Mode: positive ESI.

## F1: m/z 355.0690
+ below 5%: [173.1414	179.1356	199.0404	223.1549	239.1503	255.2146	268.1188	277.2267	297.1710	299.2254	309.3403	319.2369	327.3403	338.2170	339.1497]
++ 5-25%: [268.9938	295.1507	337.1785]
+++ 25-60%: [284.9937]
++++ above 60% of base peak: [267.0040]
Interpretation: Reads as siloxane background ion. A better scan would help confirm this. Confidence 0.93. Elutes at 10.4 min.

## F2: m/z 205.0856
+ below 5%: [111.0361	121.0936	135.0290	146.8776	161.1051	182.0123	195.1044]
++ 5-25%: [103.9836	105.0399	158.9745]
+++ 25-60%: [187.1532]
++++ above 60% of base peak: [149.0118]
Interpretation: Ion formula probably C12H13O3+. A better scan would help confirm this. Some main peaks are unassigned, so the spectrum may be mixed. Elutes at 10.4 min.

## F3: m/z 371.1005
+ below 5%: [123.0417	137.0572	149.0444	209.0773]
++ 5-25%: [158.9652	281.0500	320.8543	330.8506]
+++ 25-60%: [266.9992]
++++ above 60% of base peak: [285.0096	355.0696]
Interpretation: Reads as siloxane background ion. Confidence 0.95. Elutes at 10.5 min.

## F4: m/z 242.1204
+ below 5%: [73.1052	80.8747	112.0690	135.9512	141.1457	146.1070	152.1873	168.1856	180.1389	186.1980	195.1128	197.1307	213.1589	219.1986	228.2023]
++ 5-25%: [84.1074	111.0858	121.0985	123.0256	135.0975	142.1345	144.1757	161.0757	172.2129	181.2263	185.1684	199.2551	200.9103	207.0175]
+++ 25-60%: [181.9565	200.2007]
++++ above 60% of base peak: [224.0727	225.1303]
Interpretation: Ion formula probably C12H20NO2S+. A better scan would help confirm this. Some main peaks are unassigned, so the spectrum may be mixed. Elutes at 11.1 min.

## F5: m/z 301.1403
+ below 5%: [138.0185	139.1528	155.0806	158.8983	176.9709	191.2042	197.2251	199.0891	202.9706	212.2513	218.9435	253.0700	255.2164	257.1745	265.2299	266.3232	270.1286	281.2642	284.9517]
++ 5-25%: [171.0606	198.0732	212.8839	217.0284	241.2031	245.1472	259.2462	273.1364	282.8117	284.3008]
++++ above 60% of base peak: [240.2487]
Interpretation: Ion formula probably C16H22NaO4+. A better scan would help confirm this. Some main peaks are unassigned, so the spectrum may be mixed. Elutes at 11.2 min.

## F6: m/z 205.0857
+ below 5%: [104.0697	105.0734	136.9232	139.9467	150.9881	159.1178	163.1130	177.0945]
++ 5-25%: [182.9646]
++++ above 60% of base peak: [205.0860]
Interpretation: Ion formula probably C12H13O3+. A better scan would help confirm this. Elutes at 11.2 min.

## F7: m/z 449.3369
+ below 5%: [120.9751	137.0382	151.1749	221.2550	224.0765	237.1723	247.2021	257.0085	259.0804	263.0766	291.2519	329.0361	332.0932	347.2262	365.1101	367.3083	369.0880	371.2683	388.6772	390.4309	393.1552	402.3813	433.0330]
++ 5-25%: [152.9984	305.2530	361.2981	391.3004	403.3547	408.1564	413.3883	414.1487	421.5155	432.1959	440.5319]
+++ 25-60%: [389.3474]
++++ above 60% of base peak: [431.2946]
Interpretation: Ion formula probably C26H45N2O4+. A better scan would help confirm this. Some main peaks are unassigned, so the spectrum may be mixed. Elutes at 11.2 min.

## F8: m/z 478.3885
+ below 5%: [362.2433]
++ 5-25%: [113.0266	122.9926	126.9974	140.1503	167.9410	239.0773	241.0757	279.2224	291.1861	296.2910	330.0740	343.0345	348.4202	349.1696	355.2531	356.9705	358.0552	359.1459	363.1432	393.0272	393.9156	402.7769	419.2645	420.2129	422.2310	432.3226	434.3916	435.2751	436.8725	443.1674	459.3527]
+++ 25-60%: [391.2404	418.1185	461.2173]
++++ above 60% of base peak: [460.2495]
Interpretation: Ion formula probably C29H52NO4+. Some main peaks are unassigned, so the spectrum may be mixed. Elutes at 11.3 min.

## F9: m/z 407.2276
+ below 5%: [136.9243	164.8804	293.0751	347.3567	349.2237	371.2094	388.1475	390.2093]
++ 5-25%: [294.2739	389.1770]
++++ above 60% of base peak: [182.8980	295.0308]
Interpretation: Ion formula probably C20H39O4S2+. A better scan would help confirm this. Some main peaks are unassigned, so the spectrum may be mixed. Elutes at 11.3 min.

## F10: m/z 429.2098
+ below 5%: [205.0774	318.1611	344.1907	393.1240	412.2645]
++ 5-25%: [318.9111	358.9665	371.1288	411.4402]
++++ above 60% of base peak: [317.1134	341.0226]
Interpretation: Ion formula probably C20H38NaO4S2+. Another ion of the same compound would help confirm this. Some main peaks are unassigned, so the spectrum may be mixed. Elutes at 11.4 min.

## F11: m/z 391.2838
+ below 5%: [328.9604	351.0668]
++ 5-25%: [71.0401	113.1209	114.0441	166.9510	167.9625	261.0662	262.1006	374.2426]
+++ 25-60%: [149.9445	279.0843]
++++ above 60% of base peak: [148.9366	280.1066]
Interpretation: Ion formula probably C24H39O4+. A better scan would help confirm this. Some main peaks are unassigned, so the spectrum may be mixed. Elutes at 11.7 min.

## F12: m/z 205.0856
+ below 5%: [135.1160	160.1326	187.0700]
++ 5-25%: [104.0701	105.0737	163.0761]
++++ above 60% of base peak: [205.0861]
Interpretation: The ion is C12H13O3+. A better scan would help confirm this. Elutes at 11.7 min.

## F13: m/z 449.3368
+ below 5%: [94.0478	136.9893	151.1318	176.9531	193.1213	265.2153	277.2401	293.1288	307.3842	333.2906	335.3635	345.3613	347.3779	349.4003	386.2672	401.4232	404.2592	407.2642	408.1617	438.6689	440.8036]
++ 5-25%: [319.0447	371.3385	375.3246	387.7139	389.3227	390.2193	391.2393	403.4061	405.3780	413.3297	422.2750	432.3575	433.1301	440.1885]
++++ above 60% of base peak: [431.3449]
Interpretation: Ion formula probably C26H45N2O4+. A better scan would help confirm this. Some main peaks are unassigned, so the spectrum may be mixed. Elutes at 11.7 min.

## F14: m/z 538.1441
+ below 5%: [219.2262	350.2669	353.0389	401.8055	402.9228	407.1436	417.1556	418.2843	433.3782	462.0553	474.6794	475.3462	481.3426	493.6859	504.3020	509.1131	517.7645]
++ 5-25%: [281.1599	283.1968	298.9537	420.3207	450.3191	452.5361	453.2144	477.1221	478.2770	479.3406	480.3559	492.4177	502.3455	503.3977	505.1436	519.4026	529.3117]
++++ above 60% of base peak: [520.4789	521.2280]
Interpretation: Reads as siloxane background ion. A better scan would help confirm this. Confidence 0.91. Elutes at 11.7 min.

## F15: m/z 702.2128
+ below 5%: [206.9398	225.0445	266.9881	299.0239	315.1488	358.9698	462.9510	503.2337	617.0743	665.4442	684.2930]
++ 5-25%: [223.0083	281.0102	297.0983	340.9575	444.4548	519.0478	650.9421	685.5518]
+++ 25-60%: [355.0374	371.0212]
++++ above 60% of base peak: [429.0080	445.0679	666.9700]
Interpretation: Reads as siloxane background ion. A better scan would help confirm this. Confidence 0.93. Elutes at 11.8 min.

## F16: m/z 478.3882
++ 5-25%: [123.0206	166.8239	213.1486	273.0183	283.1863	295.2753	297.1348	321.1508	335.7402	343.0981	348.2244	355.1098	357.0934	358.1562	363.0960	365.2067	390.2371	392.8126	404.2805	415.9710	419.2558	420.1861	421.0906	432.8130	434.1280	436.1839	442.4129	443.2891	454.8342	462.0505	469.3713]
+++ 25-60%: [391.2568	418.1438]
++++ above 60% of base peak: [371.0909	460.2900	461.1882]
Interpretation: Ion formula probably C29H52NO4+. Some main peaks are unassigned, so the spectrum may be mixed. Elutes at 11.8 min.

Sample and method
Mass spectrometer: LTQ Velos ETD
Method: LC-MS/MS lipidomics positive mode
Run type: blank
Dataset: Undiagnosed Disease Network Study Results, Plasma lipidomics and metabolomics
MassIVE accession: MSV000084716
